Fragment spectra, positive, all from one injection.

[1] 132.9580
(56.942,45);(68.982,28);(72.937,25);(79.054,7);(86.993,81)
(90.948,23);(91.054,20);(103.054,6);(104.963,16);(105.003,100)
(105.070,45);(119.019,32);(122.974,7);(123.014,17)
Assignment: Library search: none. Formula: undetermined. The spectrum may be mixed. Observed at 5.7 min. CE 60.

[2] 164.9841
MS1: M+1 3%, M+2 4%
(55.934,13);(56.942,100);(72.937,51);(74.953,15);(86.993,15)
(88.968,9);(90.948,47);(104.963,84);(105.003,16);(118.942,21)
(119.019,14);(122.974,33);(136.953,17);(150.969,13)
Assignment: Likely inorganic or metal-containing ion. (p = 0.80). Observed at 5.6 min. CE 60.

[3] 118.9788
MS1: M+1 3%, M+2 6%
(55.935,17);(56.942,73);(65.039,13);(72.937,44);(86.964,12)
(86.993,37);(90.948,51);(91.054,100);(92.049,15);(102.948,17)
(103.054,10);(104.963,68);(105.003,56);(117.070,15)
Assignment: Likely inorganic or metal-containing ion. (p = 0.80). Observed at 5.7 min. CE 60.

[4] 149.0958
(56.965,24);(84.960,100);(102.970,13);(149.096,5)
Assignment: Best ion formula, uncertain: C10H13O+. Much of the strong signal is not assigned to this ion. The spectrum may be mixed. Observed at 5.6 min. CE 60.

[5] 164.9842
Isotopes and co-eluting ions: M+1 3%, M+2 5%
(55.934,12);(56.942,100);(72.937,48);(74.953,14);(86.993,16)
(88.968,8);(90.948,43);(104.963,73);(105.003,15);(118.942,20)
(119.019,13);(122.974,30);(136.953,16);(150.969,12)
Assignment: Likely inorganic or metal-containing ion. (p = 0.80). Observed at 5.8 min. CE 60.

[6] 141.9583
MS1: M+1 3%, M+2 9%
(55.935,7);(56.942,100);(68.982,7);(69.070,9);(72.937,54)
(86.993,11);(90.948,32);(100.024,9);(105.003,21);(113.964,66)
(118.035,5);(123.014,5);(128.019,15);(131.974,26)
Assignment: Likely inorganic or metal-containing ion. (p = 0.80). Observed at 5.5 min. CE 60.

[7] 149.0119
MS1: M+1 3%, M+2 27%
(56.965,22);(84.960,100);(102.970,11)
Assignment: Reads as calcium adduct ion (CaC3H9O4+). (p = 0.96). Observed at 5.7 min. CE 60.

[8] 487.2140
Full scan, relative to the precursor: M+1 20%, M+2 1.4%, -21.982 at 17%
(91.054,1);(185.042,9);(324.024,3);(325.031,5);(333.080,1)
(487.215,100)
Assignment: Best ion formula, uncertain: C21H36NaO11+. A better scan would help confirm this. (p = 0.84). Observed at 5.5 min. CE 60.
Peak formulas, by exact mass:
- 487.215: C21H36NaO11+ (precursor)
- 333.080: C13H17O10+ loss of C8H19NaO
- 185.042: C6H10NaO5+
- 91.054: C7H7+

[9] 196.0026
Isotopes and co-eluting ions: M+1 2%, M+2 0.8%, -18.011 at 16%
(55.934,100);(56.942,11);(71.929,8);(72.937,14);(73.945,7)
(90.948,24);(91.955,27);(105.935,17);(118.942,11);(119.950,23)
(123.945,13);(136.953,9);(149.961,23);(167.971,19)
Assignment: Likely inorganic or metal-containing ion. (p = 0.80). Observed at 5.5 min. CE 60.

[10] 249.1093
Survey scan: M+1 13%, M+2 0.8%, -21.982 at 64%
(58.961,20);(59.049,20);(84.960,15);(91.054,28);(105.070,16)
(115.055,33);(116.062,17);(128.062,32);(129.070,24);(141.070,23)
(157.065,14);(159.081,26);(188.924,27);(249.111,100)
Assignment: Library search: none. Formula: undetermined. Fragments with one fitting formula: 105.070 C8H9+, 91.054 C7H7+, 59.049 C3H7O+. Commonly read as 91.054 (benzyl or tropylium), though other structures fit. Observed at 5.6 min. CE 60.

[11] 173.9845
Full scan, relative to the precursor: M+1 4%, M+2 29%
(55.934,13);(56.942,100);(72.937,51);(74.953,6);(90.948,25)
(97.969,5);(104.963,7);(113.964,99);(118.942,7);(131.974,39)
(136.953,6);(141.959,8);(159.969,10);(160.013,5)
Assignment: Likely inorganic or metal-containing ion. (p = 0.80). Observed at 5.8 min. CE 60.

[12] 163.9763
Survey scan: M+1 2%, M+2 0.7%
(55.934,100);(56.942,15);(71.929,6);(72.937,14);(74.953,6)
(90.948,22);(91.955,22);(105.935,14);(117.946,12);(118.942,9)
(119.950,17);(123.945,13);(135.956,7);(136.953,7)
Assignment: Likely inorganic or metal-containing ion. (p = 0.80). Observed at 5.5 min. CE 60.

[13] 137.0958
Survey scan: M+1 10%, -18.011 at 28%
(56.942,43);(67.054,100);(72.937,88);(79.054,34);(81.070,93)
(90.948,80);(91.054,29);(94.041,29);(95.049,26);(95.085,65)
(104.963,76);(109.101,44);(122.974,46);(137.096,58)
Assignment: C9H13O+; most likely C9H12O as [M+H]+. No structure assigned. (p = 0.83). Observed at 5.6 min. CE 60.
Peak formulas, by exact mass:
- 137.096: C9H13O+ (precursor)
- 109.101: C8H13+ loss of CO
- 95.085: C7H11+ loss of C2H2O
- 95.049: C6H7O+ loss of C3H6
- 94.041: C6H6O+•
- 91.054: C7H7+ loss of C2H6O
- 81.070: C6H9+ loss of C3H4O
- 79.054: C6H7+ loss of C3H6O
- 67.054: C5H7+ loss of C4H6O

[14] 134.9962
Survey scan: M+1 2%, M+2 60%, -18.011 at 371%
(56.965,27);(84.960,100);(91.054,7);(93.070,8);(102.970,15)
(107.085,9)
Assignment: Reads as calcium adduct ion (CaC2H7O4+). (p = 0.78). Observed at 5.7 min. CE 60.

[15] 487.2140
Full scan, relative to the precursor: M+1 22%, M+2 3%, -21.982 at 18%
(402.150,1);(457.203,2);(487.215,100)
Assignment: Best ion formula, uncertain: C21H36NaO11+. A better scan would help confirm this. (p = 0.84). Observed at 5.6 min. CE 60.
Peak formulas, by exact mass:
- 487.215: C21H36NaO11+ (precursor)
- 457.203: C20H34NaO10+ loss of CH2O

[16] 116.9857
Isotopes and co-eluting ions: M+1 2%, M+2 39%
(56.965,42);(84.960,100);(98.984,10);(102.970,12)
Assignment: Likely inorganic or metal-containing ion. (p = 0.80). Observed at 5.8 min. CE 60.

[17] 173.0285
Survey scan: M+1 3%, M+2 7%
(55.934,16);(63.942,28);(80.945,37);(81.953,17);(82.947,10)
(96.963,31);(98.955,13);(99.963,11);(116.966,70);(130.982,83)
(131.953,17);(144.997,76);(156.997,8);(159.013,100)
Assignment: Likely inorganic or metal-containing ion. (p = 0.80). Observed at 5.5 min. CE 60.

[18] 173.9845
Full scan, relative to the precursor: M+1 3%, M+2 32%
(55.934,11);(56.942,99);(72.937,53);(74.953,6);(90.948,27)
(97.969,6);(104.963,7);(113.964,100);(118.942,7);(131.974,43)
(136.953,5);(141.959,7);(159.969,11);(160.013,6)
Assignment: Likely inorganic or metal-containing ion. (p = 0.80). Observed at 5.6 min. CE 60.

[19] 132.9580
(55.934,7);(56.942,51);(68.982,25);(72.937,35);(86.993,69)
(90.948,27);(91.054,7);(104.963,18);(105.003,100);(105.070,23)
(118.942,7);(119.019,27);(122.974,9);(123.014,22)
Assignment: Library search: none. Formula: undetermined. Losses from the precursor: C2H4O2 to 72.937. The spectrum may be mixed. Observed at 5.5 min. CE 60.

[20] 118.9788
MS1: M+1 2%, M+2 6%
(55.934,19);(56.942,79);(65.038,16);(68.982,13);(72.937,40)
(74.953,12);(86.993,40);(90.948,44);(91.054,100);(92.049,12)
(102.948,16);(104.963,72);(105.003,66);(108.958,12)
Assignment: Reads as iron adduct ion (FeC2H7O2+). (p = 0.97). Observed at 5.6 min. CE 60.

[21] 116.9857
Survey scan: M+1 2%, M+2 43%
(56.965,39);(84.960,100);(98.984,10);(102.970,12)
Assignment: Likely inorganic or metal-containing ion. (p = 0.80). Observed at 5.5 min. CE 60.

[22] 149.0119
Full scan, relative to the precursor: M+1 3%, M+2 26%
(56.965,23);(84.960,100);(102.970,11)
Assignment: Reads as calcium adduct ion (CaC3H9O4+). (p = 0.96). Observed at 5.5 min. CE 60.

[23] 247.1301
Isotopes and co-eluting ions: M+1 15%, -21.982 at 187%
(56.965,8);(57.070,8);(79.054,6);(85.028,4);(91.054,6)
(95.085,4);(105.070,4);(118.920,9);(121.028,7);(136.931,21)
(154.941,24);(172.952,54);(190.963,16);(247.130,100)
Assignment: The ion is C13H20NaO3+. Another ion of the same compound would help confirm this. Much of the strong signal is not assigned to this ion. Observed at 5.8 min. CE 60.

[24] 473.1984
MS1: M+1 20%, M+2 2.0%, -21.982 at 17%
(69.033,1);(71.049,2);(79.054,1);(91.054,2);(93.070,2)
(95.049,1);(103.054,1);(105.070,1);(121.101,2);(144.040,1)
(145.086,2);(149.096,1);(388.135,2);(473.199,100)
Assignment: C20H34NaO11+; most likely C20H34O11 as [M+Na]+. No structure assigned. A better scan would help confirm this. (p = 0.92). Observed at 5.5 min. CE 60.
Peak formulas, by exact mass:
- 473.199: C20H34NaO11+ (precursor)
- 149.096: C10H13O+
- 145.086: C7H13O3+
- 121.101: C9H13+
- 105.070: C8H9+
- 103.054: C8H7+
- 95.049: C6H7O+
- 93.070: C7H9+
- 91.054: C7H7+
- 79.054: C6H7+
- 71.049: C4H7O+
- 69.033: C4H5O+
Structure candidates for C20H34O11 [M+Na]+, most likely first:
- CC(CC=CCC(C)C(CC(=O)O)OC1OC(CO)C(O)C(O)C1O)C(O)CC(=O)O: 0.14
- other: 0.86

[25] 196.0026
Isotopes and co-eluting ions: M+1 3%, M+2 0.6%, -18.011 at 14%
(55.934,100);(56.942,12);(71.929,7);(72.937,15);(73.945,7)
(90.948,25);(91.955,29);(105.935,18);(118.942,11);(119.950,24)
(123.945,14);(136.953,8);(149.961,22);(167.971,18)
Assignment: Likely inorganic or metal-containing ion. (p = 0.80). Observed at 5.7 min. CE 60.

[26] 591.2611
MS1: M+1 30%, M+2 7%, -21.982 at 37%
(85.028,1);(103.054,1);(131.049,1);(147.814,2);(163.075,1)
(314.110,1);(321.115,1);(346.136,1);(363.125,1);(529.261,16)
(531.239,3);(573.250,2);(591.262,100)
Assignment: C25H44NaO14+; most likely C25H44O14 as [M+Na]+. No structure assigned. A better scan would help confirm this. (p = 0.85). Observed at 5.7 min. CE 60.
Peak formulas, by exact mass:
- 591.262: C25H44NaO14+ (precursor)
- 573.250: C25H42NaO13+ loss of H2O
- 529.261: C24H42NaO11+ loss of CH2O3
- 321.115: C11H22NaO9+
- 163.075: C10H11O2+
- 131.049: C9H7O+
- 103.054: C8H7+
- 85.028: C4H5O2+

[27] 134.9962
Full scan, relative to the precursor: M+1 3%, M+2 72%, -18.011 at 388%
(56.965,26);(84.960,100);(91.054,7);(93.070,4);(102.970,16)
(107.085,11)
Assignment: Reads as calcium adduct ion (CaC2H7O4+). (p = 0.78). Observed at 5.5 min. CE 60.

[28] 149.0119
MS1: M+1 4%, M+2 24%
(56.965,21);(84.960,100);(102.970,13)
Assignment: Reads as calcium adduct ion (CaC3H9O4+). (p = 0.96). Observed at 5.8 min. CE 60.

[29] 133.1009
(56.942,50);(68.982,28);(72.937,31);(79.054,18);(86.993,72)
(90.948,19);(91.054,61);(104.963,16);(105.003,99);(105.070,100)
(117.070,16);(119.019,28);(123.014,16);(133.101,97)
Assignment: The ion is C10H13+. Another ion of the same compound would help confirm this. Much of the strong signal is not assigned to this ion. The spectrum may be mixed. Observed at 5.6 min. CE 60.

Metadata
Acquired on: Thermo Q Exactive Orbitrap
Method: positive mode
Run type: pooled QC
Sample: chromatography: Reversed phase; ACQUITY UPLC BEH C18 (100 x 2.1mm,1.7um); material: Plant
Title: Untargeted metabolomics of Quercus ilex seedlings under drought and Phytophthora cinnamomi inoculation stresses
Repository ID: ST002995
